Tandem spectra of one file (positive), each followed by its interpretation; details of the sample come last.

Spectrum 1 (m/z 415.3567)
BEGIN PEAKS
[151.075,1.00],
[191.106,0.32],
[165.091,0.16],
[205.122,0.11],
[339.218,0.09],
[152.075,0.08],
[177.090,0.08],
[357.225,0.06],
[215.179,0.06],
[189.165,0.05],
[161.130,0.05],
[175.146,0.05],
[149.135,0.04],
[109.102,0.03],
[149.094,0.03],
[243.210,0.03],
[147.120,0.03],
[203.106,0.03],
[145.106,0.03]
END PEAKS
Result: Ion formula probably C28H47O2+. Likely class: Prenol lipids. It comes off at 7.2 min.
Fragment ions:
- 151.075: C9H11O2+
- 165.091: C10H13O2+
- 175.146: C13H19+
- 177.090: C11H13O2+
- 191.106: C12H15O2+
- 215.179: C16H23+
Ranked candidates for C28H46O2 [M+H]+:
- CC(C)=CCCC(C)CCCC(C)CCCC1(C)CCc2cc(O)c(C)c(C)c2O1 0.14
- CC(C)=CCCC(C)CCCC(C)CCCC1(C)CCc2c(C)c(O)cc(C)c2O1 0.13
- other 0.73

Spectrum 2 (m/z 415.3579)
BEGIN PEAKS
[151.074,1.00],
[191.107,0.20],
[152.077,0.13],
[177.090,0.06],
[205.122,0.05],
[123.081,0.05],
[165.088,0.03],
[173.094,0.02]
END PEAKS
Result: C28H47O2+; most likely C28H46O2 as [M+H]+. No structure assigned. Likely class: Prenol lipids. It comes off at 8.7 min.
Fragment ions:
- 151.074: C9H11O2+
- 177.090: C11H13O2+
- 205.122: C13H17O2+
Ranked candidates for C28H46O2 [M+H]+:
- CC(C)=CCCC(C)CCCC(C)CCCC1(C)CCc2cc(O)c(C)c(C)c2O1 0.19
- CC(C)=CCCC(C)CCCC(C)CCCC1(C)CCc2c(C)c(O)cc(C)c2O1 0.13
- other 0.68

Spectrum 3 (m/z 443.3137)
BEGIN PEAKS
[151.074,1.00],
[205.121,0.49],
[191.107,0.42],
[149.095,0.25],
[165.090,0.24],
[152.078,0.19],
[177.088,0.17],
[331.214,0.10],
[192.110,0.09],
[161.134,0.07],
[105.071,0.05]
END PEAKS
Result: [M+H]+ of C28H42O4; a weak lead is CC(=CCCC1(C)CCc2c(C)c(O)cc(C)c2O1)CCC=C(C)CCCC(C)C(=O)O or something close to it. Likely class: Prenol lipids. It comes off at 7.8 min.
Fragment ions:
- 149.095: C10H13O+
- 151.074: C9H11O2+
- 165.090: C10H13O2+
- 205.121: C13H17O2+
Ranked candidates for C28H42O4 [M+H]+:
- CC(=CCCC1(C)CCc2c(C)c(O)cc(C)c2O1)CCC=C(C)CCCC(C)C(=O)O 0.08
- COc1cc(C)c2c(c1)CCC(C)(CCC=C(C)CCC=C(C)CCCC(C)C(=O)O)O2 0.08
- CC(=CCCC1(C)CCc2cc(O)c(C)c(C)c2O1)CCC=C(C)CCCC(C)C(=O)O (in silico) 0.07
- COC(=O)C(C)CCCC(C)=CCCC(C)=CCCC1(C)CCc2cc(O)cc(C)c2O1 0.04
- other 0.73

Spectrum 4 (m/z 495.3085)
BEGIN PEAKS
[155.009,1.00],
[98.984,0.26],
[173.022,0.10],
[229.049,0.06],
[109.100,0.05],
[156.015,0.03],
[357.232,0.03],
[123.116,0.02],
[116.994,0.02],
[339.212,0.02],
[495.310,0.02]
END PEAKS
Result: C24H48O8P+; most likely C24H47O8P as [M+H]+. No structure assigned. Likely class: Glycerophospholipids. It comes off at 7.0 min.
Fragment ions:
- 98.984: H4O4P+
- 155.009: C3H8O5P+
- 495.310: C24H48O8P+ (precursor)

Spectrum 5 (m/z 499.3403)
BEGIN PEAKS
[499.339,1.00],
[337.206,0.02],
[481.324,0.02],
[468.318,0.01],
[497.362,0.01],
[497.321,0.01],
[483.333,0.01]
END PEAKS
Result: Ion formula probably C29H48NaO5+. This scan alone may not settle the call. It comes off at 8.1 min.

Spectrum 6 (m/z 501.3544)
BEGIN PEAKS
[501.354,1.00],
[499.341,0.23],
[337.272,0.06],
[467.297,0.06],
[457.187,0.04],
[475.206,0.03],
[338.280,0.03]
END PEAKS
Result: Ion formula probably C29H50NaO5+. This scan alone may not settle the call. It comes off at 6.7 min.

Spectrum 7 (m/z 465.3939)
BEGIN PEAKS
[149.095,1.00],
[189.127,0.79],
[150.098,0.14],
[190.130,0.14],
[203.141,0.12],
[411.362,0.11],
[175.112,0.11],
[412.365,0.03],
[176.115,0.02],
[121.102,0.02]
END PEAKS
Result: Ion formula probably C29H53O4+. This ion alone may not settle the call. It comes off at 6.5 min.
Fragment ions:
- 149.095: C10H13O+
- 189.127: C13H17O+
- 203.141: C14H19O+

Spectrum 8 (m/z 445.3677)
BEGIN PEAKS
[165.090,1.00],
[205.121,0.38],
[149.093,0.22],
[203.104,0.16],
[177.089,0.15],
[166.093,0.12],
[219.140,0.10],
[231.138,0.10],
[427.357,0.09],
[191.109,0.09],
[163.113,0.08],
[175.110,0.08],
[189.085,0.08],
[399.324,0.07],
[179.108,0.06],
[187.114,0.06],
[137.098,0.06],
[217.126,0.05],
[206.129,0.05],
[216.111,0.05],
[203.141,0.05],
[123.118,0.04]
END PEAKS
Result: Ion formula C29H49O3+; adduct and structure open. Likely class: Prenol lipids. This scan alone may not settle the call. It comes off at 8.3 min.
Fragment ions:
- 165.090: C10H13O2+
- 175.110: C12H15O+
- 203.141: C14H19O+
- 205.121: C13H17O2+
- 231.138: C15H19O2+
- 399.324: C27H43O2+ (C2H6O lost)

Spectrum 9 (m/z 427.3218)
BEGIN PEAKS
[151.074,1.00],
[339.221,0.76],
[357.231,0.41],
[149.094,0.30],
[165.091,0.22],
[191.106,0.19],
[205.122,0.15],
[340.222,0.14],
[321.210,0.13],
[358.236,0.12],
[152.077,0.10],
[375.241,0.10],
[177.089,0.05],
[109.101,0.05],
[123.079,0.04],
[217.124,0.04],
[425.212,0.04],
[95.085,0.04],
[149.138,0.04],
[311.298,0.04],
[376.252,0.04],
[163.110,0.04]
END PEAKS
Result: Ion formula probably C28H43O3+. May be an in-source fragment. It comes off at 7.2 min.

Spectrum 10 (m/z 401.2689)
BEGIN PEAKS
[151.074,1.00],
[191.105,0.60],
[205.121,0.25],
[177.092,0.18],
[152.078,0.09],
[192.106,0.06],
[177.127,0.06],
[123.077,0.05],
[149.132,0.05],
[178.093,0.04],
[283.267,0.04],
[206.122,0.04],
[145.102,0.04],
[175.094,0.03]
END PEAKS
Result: [M+H]+ of C25H36O4; best candidate, uncertain: 11'-carboxy-gamma-tocotrienol, CC(=CCCC1(C)CCc2cc(O)c(C)c(C)c2O1)CCC=C(C)CCC(=O)O. It comes off at 7.1 min.
Fragment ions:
- 149.132: C11H17+
- 151.074: C9H11O2+
- 177.127: C12H17O+
- 191.105: C12H15O2+
- 205.121: C13H17O2+
Ranked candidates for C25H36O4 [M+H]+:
- 11'-carboxy-gamma-tocotrienol, CC(=CCCC1(C)CCc2cc(O)c(C)c(C)c2O1)CCC=C(C)CCC(=O)O 0.53
- other 0.47

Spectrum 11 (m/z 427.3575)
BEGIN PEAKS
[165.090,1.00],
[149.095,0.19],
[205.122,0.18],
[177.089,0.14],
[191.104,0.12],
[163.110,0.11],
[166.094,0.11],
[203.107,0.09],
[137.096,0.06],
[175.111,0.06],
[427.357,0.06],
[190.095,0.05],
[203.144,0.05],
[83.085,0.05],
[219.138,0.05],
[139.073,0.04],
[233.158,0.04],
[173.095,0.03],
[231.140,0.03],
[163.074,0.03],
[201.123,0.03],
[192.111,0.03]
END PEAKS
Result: C29H47O2+; most likely C29H46O2 as [M+H]+. No structure assigned. Likely class: Prenol lipids. This scan alone may not settle the call. It comes off at 8.3 min.
Fragment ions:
- 83.085: C6H11+
- 137.096: C9H13O+
- 149.095: C10H13O+
- 163.110: C11H15O+
- 165.090: C10H13O2+
- 175.111: C12H15O+
- 205.122: C13H17O2+
- 427.357: C29H47O2+ (precursor)
Ranked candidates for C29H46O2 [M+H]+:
- CC(C)=CCCC(C)=CCCC(C)CCCC1(C)CCc2c(C)c(O)c(C)c(C)c2O1 0.30
- CC(C)=CCCC(C)=CCCC(C)=CCCC(C)CCc1c(C)c(O)c(C)c(C)c1O 0.05
- other 0.65

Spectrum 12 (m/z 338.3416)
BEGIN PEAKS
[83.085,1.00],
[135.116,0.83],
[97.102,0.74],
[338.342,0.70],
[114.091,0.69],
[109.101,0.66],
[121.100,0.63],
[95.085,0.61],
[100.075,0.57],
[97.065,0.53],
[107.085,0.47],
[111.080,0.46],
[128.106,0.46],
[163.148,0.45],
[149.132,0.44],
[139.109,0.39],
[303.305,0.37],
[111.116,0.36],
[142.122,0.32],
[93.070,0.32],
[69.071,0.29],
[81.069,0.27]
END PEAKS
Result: C22H44NO+; most likely C22H43NO as [M+H]+. No structure assigned. Likely class: Fatty Acyls. It comes off at 9.2 min.
Fragment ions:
- 81.069: C6H9+
- 83.085: C6H11+
- 93.070: C7H9+
- 95.085: C7H11+
- 97.065: C6H9O+
- 97.102: C7H13+
- 100.075: C5H10NO+
- 107.085: C8H11+
- 109.101: C8H13+
- 111.080: C7H11O+
- 111.116: C8H15+
- 114.091: C6H12NO+
- 121.100: C9H13+
- 128.106: C7H14NO+
- 135.116: C10H15+
- 142.122: C8H16NO+
- 149.132: C11H17+
- 163.148: C12H19+
- 338.342: C22H44NO+ (precursor)

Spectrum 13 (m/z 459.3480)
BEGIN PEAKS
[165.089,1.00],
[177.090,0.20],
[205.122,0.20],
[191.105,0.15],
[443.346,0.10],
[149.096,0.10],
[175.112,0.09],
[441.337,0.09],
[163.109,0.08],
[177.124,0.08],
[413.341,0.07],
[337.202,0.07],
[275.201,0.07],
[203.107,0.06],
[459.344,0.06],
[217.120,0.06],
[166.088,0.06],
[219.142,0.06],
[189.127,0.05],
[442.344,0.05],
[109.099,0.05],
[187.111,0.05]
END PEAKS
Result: Ion formula C29H47O4+; adduct and structure open. Likely class: Prenol lipids. This scan alone may not settle the call. It comes off at 8.1 min.
Fragment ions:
- 165.089: C10H13O2+
- 175.112: C12H15O+
- 177.090: C11H13O2+
- 187.111: C13H15O+
- 191.105: C12H15O2+
- 217.120: C14H17O2+
- 459.344: C29H47O4+ (precursor)
Ranked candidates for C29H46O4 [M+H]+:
- CC(=CCCC(C)CCCC(C)CCCC1(C)CCc2c(C)c(O)c(C)c(C)c2O1)C(=O)O (in silico) 0.12
- Cc1c(C)c2c(c(C=O)c1O)CCC(C)(C(=O)CCC(C)CCCC(C)CCCC(C)C)O2 0.08
- other 0.80

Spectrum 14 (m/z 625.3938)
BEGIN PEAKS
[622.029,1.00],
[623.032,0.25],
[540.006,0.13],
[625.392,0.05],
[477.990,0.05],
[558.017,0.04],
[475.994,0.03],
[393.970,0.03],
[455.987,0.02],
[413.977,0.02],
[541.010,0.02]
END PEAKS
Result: Ion formula probably C32H58NaO10+. This ion alone may not settle the call. Much of the strong signal is not assigned to this ion. It comes off at 6.7 min.

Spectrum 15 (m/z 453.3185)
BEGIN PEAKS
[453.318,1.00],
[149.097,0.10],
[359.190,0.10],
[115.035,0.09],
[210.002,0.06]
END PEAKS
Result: Ion formula C24H46NaO6+; adduct and structure open. This scan alone may not settle the call. It comes off at 6.8 min.

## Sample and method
Species: Mus musculus
Acquired on: impact
Preparation in this study: C18 reversed-phase UHPLC, Bruker Maxis Impact QTOF, positive polarity data-dependent MS/MS; 5 µL injection; samples in 96-well plates.
Method: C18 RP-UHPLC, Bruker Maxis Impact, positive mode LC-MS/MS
